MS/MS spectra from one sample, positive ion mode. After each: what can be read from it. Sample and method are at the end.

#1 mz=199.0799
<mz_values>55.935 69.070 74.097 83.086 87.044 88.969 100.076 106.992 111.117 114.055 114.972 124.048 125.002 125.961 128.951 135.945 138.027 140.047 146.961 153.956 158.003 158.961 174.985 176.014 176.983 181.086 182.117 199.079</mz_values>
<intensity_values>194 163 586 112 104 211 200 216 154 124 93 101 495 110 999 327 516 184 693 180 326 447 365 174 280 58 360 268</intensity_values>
Fragments: 140.047 C5H6N3O2+, 138.027 C3H5N3NaO2+, 124.048 C3H7N3NaO+, 74.097 C4H12N+. Tentative composition C5H12N4NaO3+. Much of the strong signal is not assigned to this ion. Retention 0.4 min.

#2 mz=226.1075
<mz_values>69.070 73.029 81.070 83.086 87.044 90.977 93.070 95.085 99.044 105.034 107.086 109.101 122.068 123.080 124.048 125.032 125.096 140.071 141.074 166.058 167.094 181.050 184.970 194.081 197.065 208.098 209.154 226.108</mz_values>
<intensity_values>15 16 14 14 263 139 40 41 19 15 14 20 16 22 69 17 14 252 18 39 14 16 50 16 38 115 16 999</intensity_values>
Ion C11H16NO4+, likely [M+H]+ of C11H15NO4; structure open. This scan alone may not settle the call. Retention 0.4 min.

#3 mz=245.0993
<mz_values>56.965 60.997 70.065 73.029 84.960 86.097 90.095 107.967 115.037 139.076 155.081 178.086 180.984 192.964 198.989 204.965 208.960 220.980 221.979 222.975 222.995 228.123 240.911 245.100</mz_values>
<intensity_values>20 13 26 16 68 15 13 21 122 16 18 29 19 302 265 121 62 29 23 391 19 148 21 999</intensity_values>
Tentative composition C9H18NaO6+. This scan alone may not settle the call. Much of the strong signal is not assigned to this ion. Retention 0.3 min.

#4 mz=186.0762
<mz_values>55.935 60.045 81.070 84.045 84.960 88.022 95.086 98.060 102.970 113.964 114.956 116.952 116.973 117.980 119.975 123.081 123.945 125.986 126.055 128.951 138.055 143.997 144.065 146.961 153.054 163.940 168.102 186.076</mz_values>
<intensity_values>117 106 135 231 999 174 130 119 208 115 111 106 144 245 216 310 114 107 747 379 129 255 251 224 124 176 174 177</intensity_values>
Assigned ions: 144.065 C6H10NO3+, 126.055 C6H8NO2+, 84.045 C4H6NO+. Tentative composition C8H12NO4+. Much of the strong signal is not assigned to this ion. Retention 0.3 min.

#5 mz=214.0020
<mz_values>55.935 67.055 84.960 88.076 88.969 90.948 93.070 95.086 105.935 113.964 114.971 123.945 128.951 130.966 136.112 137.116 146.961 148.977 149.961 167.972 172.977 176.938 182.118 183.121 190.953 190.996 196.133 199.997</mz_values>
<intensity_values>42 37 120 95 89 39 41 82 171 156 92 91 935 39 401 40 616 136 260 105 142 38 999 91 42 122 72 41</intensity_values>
Reads as inorganic or metal-containing ion. Retention 0.3 min.

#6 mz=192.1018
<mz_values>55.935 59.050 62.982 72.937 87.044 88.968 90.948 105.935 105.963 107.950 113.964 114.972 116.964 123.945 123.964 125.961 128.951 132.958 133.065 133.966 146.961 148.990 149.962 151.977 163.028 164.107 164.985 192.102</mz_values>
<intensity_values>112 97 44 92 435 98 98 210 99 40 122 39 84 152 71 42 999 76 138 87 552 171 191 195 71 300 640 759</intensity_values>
Tentative composition C11H14NO2+. Possibly formed in the source. Much of the strong signal is not assigned to this ion. Retention 0.4 min.

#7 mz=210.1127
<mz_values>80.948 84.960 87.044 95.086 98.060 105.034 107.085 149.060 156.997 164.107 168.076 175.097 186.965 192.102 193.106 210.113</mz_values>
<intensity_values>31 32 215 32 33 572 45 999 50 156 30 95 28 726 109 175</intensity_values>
Main product ions: 192.102 C11H14NO2+, 149.060 C9H9O2+. [M+H]+ of C11H15NO3; best candidate, uncertain: N,N-bis(2-hydroxyethyl)benzamide, O=C(c1ccccc1)N(CCO)CCO. Retention 0.3 min.
Ranked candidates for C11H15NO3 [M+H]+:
N,N-bis(2-hydroxyethyl)benzamide, O=C(c1ccccc1)N(CCO)CCO: 0.52
NCCOC(=O)CCc1ccccc1O: 0.04
something else: 0.44

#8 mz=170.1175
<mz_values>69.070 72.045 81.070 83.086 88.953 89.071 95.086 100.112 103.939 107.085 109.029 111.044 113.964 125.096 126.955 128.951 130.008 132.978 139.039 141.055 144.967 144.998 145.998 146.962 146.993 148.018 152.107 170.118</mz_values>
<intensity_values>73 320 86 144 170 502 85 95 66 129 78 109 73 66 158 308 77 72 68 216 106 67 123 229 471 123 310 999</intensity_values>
Assigned ions: 152.107 C9H14NO+, 72.045 C3H6NO+. Tentative composition C9H16NO2+. Much of the strong signal is not assigned to this ion. Retention 0.3 min.

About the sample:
Organism: Homo sapiens
Acquired on: Q Exactive
Method: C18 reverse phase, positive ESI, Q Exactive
Run type: standard
Extract: ethanol-water (9:1)
Tags: SEED, untargeted metabolomics, fecal
